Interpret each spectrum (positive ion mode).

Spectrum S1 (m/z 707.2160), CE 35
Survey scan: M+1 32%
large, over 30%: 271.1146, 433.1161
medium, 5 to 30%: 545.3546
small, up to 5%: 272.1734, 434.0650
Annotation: Formula candidates: C32H36N4NaO13+ (78% of fragment height). Elutes at 3029 s.

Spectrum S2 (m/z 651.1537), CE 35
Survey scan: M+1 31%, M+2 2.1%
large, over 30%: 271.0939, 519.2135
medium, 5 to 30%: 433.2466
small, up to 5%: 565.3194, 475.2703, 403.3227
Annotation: Composition C29H31O17+; not identified further. A better scan would help confirm this. Elutes at 3099 s.

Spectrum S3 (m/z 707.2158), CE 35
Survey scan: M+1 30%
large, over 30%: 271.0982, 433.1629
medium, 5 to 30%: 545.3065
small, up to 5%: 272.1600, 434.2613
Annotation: Not annotated. Elutes at 3027 s.

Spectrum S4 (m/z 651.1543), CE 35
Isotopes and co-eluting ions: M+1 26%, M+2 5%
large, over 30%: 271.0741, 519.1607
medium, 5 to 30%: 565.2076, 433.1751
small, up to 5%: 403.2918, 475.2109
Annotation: Composition C29H31O17+; not identified further. A better scan would help confirm this. Elutes at 3093 s.

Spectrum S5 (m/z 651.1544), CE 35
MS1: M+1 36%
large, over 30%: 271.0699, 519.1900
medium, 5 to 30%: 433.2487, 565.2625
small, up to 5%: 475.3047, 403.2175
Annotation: Composition C29H31O17+; not identified further. A better scan would help confirm this. Some main peaks are unassigned, so the spectrum may be mixed. Elutes at 3095 s.

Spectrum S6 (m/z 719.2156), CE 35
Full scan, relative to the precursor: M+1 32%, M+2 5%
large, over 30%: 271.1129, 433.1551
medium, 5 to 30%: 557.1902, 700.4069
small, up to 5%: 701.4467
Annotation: Formula candidates: C27H44O20P+ (77% of fragment height). The first would be C27H43O20P as [M+H]+. If C27H44O20P+: peaks explained: 433.1551 C15H29O14+, 271.1129 C20H15O+. Elutes at 3095 s.

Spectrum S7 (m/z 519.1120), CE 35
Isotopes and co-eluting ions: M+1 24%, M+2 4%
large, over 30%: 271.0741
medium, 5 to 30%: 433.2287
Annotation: Best ion formula, uncertain: C24H23O13+. A better scan would help confirm this. Elutes at 3025 s.

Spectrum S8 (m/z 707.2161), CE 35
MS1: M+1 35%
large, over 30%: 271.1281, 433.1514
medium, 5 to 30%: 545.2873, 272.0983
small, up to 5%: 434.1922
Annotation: Best ion formula, uncertain: C33H39O17+. A better scan would help confirm this. Some main peaks are unassigned, so the spectrum may be mixed. Elutes at 3024 s.

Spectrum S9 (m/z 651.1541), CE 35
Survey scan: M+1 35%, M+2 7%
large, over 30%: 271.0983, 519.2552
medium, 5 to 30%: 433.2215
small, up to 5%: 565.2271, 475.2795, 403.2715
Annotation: Composition C29H31O17+; not identified further. A better scan would help confirm this. Elutes at 3104 s.

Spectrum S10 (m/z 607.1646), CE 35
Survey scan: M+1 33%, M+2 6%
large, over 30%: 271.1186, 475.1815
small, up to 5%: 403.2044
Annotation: Best ion formula, uncertain: C28H31O15+. A better scan would help confirm this. Estimated probability 0.86. Elutes at 3100 s.
Assigned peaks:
  271.1186 C13H19O6+

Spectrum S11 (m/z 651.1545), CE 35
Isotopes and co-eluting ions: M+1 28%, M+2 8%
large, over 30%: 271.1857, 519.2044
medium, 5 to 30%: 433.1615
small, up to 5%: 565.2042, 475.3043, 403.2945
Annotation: Composition C29H31O17+; not identified further. A better scan would help confirm this. Some main peaks are unassigned, so the spectrum may be mixed. Elutes at 3102 s.

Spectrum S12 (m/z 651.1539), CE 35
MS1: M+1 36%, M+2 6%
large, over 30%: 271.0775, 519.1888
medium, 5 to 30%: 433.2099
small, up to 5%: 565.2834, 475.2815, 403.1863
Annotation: Composition C29H31O17+; not identified further. A better scan would help confirm this. Elutes at 3097 s.

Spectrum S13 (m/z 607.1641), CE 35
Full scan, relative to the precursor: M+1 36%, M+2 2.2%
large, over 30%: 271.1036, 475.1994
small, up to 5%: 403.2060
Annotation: Best ion formula, uncertain: C28H31O15+. A better scan would help confirm this. Estimated probability 0.86. Elutes at 3105 s.
Assigned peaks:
  271.1036 C9H19O9+

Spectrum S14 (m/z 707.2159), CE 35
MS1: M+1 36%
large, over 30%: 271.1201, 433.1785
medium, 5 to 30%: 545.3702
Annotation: Best ion formula, uncertain: C33H39O17+. A better scan would help confirm this. Elutes at 3025 s.

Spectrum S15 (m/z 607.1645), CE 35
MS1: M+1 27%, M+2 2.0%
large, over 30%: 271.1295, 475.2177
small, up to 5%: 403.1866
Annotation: Best ion formula, uncertain: C28H31O15+. A better scan would help confirm this. Some main peaks are unassigned, so the spectrum may be mixed. Elutes at 3103 s.

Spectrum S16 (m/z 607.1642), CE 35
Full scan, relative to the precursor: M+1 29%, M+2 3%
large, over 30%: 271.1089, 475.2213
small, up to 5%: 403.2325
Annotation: Best ion formula, uncertain: C28H31O15+. A better scan would help confirm this. Some main peaks are unassigned, so the spectrum may be mixed. Elutes at 3098 s.

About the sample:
Listed for the study as a whole: Petroselinum crispum, blank sample
MS platform: LTQ-FT (Thermo Fisher Scientific)
Sample: treatment: cultivation shelf grown, 15N labeled; organism: Petroselinum crispum; cultivar: Paramount
Study: LC-MS analysis of parsley
Repository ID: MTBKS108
